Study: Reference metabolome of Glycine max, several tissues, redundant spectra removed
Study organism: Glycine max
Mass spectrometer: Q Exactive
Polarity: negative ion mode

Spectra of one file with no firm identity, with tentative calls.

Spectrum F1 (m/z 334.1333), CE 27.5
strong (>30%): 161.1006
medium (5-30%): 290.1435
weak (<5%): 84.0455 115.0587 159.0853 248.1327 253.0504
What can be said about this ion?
Mass differences fit CO2 to 290.1435. Tentative formulas, best first: C14H24NO6S-, score 0.86. Top candidate: [M-H]- of C14H25NO6S. If C14H24NO6S-: fragments: 290.1435 C13H24NO4S-, 161.1006 C8H17OS-, 115.0587 C6H11S-. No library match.

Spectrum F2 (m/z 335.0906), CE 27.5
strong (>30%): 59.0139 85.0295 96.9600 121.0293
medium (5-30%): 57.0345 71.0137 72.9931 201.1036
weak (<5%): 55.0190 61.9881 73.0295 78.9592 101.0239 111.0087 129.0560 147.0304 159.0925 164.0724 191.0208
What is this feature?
Low-mass fragments fit 85.0295 C4H5O2-, 72.9931 C2HO3-, 71.0137 C3H3O2-, 59.0139 C2H3O2-, 57.0345 C3H5O-. Formula: undetermined. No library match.

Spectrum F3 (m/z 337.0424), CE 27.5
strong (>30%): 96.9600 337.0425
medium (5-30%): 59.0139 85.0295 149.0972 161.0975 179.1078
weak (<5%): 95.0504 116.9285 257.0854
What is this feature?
Low-mass fragments fit 85.0295 C4H5O2-, 59.0139 C2H3O2-. Tentative formulas, best first: C12H17O7S2-, score 0.34. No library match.

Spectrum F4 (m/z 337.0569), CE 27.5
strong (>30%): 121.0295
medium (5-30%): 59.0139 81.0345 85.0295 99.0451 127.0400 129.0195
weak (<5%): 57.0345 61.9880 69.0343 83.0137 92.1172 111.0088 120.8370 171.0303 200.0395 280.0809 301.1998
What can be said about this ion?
Tentative formulas, best first: C15H13O9-, score 0.80; C16H17O4S2-, score 0.12. Top candidate: [M-H]- of C15H14O9. If C15H13O9-: fragments: 129.0195 C5H5O4-, 127.0400 C6H7O3-, 121.0295 C7H5O2-, 99.0451 C5H7O2-, 85.0295 C4H5O2-, 59.0139 C2H3O2-. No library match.

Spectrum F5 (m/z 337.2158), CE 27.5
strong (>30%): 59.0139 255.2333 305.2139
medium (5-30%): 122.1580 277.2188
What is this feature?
Peaks explained: 255.2333 C16H31O2-, 59.0139 C2H3O2-. Ion formula probably C17H34ClO4-.

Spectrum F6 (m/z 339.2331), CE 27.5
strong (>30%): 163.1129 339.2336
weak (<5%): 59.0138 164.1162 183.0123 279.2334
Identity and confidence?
[M-H]- of C23H32O2; best candidate, uncertain: 2,2`-Methylenebis(6-tert-butyl-p-cresol), Cc1cc(Cc2cc(C)cc(C(C)(C)C)c2O)c(O)c(C(C)(C)C)c1. Class: Benzene and substituted derivatives.
Chance of each structure for C23H32O2 [M-H]-: 2,2`-Methylenebis(6-tert-butyl-p-cresol), Cc1cc(Cc2cc(C)cc(C(C)(C)C)c2O)c(O)c(C(C)(C)C)c1: 51%; Cc1ccc(C(C)(C)C)c(Cc2c(C(C)(C)C)ccc(C)c2O)c1O: 5%; Cc1cc(O)c(Cc2c(O)cc(C)cc2C(C)(C)C)c(C(C)(C)C)c1: 4%; Cc1cc(O)c(C(C)(C)C)cc1Cc1cc(C(C)(C)C)c(O)cc1C: 4%; Cc1cc(O)c(Cc2cc(C(C)(C)C)c(C)cc2O)cc1C(C)(C)C: 4%; not listed: 32%

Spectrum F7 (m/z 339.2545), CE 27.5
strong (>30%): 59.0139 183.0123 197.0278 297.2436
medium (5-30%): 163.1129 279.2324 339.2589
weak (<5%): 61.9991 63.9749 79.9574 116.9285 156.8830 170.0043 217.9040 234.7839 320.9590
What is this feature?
Mass differences fit C2H2O to 297.2436, C2H4O2 to 279.2324. Low-mass fragments fit 163.1129 C11H15O-, 59.0139 C2H3O2-. Formula: undetermined. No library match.

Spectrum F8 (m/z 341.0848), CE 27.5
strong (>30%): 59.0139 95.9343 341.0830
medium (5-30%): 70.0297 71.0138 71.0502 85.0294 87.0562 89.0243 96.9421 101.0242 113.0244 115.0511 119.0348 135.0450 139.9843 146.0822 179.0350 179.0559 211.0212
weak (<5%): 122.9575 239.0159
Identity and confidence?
Tentative formulas, best first: C11H21N2O6S2-, score 0.63. Top candidate: [M-H]- of C11H22N2O6S2. If C11H21N2O6S2-: assigned ions: 146.0822 C6H12NO3-, 89.0243 C3H5O3-, 71.0138 C3H3O2-, 59.0139 C2H3O2-. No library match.

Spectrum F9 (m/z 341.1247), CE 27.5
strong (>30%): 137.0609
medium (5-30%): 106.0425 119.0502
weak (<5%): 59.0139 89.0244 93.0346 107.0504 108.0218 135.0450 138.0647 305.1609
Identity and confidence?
Main product ions: 137.0609 C8H9O2-, 119.0502 C8H7O-. C16H21O8-; most likely C16H22O8 as [M-H]-. No structure assigned.

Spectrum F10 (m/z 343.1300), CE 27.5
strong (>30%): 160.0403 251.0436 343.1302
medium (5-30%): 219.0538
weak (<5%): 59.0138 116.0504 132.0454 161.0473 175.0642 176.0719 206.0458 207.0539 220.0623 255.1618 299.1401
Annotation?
Assigned ions: 160.0403 C9H6NO2-, 116.0504 C8H6N-. Ion formula probably C18H19N2O5-.

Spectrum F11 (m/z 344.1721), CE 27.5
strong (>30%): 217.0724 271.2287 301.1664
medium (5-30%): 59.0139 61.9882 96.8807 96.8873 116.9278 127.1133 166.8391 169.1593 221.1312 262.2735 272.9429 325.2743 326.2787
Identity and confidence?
Mass differences fit HNCO to 301.1664. Low-mass fragments fit 169.1593 C11H21O-, 127.1133 C8H15O-, 59.0139 C2H3O2-. Formula: undetermined. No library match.

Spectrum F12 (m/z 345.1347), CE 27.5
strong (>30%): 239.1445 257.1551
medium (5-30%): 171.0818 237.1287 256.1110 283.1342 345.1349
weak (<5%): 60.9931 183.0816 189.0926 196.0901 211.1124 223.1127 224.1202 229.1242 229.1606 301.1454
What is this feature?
Main product ions: 283.1342 C18H19O3-, 257.1551 C17H21O2-, 239.1445 C17H19O-, 237.1287 C17H17O-, 171.0818 C12H11O-. [M-H]- of C19H22O6; a weak lead is Gibberellic acid, C=C1CC23CC1(O)CCC2C12C=CC(O)C(C)(C(=O)O1)C2C3C(=O)O or something close to it. Class: Prenol lipids.
Chance of each structure for C19H22O6 [M-H]-: Gibberellin A30, C=C1CC23CC1C(O)CC2C12C=CC(O)C(C)(C(=O)O1)C2C3C(=O)O: 8%; Gibberellic acid, C=C1CC23CC1(O)CCC2C12C=CC(O)C(C)(C(=O)O1)C2C3C(=O)O: 6%; not listed: 86%

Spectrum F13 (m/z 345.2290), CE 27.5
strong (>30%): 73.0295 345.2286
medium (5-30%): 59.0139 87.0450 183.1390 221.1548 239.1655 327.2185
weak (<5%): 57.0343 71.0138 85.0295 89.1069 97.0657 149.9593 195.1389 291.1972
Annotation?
Mass differences fit H2O to 327.2185. Fragments: 239.1655 C14H23O3-, 73.0295 C3H5O2-. A weak lead: FA 18:1;O4, C18H34O6, [M-H]-.

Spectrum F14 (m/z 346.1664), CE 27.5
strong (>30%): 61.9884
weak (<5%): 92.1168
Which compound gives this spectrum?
Ion formula probably C19H24NO5-.

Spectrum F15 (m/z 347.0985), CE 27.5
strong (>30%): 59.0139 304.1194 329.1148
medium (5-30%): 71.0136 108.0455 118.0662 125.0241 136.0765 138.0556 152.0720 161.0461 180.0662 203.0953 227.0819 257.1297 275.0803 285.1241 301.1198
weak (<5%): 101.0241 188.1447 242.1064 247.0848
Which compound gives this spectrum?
Fragments: 125.0241 C6H5O3-, 71.0136 C3H3O2-, 59.0139 C2H3O2-. C14H19O10-; most likely C14H20O10 as [M-H]-. No structure assigned.

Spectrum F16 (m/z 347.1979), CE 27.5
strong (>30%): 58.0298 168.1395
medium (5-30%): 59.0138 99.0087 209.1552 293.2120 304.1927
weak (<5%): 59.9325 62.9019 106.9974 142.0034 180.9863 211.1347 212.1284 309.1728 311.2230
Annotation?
Mass differences fit HNCO to 304.1927. Tentative formulas, best first: C19H27N2O4-, score 0.85. Top candidate: [M-H]- of C19H28N2O4. If C19H27N2O4-: main product ions: 168.1395 C10H18NO-, 58.0298 C2H4NO-. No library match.

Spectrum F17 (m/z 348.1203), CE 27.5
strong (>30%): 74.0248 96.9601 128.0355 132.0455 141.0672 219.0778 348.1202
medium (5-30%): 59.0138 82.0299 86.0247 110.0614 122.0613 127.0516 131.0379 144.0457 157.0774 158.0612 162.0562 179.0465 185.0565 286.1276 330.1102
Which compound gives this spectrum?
Mass differences fit H2O to 330.1102, C5H7NO3 to 219.0778. Main product ions: 219.0778 C11H11N2O3-, 132.0455 C8H6NO-, 128.0355 C5H6NO3-. [M-H]- of C16H19N3O6; a weak lead is NC(CCC(=O)NC(Cc1c[nH]c2ccc(O)cc12)C(=O)O)C(=O)O or something close to it.
Chance of each structure for C16H19N3O6 [M-H]-: NC(CCC(=O)NC(Cc1c[nH]c2ccc(O)cc12)C(=O)O)C(=O)O: 28%; NC(CCC(=O)NC(CC1C(=O)Nc2ccccc21)C(=O)O)C(=O)O (in silico): 5%; NC(CCC(=O)O)C(=O)NC(Cc1c[nH]c2ccc(O)cc12)C(=O)O: 4%; not listed: 63%

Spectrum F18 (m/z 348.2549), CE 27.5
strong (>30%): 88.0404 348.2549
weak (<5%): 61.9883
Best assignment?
A weak lead: FA 18:3 amide of alanine, C21H35NO3, [M-H]-.

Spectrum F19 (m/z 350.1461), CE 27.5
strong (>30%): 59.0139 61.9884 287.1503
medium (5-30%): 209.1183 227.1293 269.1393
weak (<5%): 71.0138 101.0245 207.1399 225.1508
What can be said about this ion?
Tentative formulas, best first: C14H24NO9-, score 0.84; C15H28NO4S2-, score 0.11. If C14H24NO9-: peaks explained: 227.1293 C12H19O4-, 209.1183 C12H17O3-, 59.0139 C2H3O2-. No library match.

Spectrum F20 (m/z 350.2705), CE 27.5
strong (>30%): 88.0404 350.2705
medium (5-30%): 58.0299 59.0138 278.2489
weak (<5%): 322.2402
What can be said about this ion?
Assigned ions: 278.2489 C18H32NO-, 88.0404 C3H6NO2-, 58.0299 C2H4NO-. A weak lead: FA 18:2 amide of beta-alanine, C21H37NO3, [M-H]-.

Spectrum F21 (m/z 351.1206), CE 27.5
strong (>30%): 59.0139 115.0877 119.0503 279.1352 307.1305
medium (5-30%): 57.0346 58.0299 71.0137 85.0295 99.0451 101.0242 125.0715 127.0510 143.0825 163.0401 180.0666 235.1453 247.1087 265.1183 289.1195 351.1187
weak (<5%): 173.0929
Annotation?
Mass differences fit CO2 to 307.1305. Low-mass fragments fit 143.0825 C6H11N2O2-, 127.0510 C5H7N2O2-, 115.0877 C5H11N2O-, 99.0451 C5H7O2-, 85.0295 C4H5O2-, 59.0139 C2H3O2-, 58.0299 C2H4NO-, 57.0346 C3H5O-. Tentative formulas, best first: C16H19N2O7-, score 0.21. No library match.

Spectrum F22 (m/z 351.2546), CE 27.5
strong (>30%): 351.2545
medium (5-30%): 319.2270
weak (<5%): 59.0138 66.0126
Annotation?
Mass differences fit CH4O to 319.2270. Fragment formulas: 319.2270 C20H31O3-, 59.0138 C2H3O2-. C21H35O4-; most likely C21H36O4 as [M-H]-. No structure assigned.
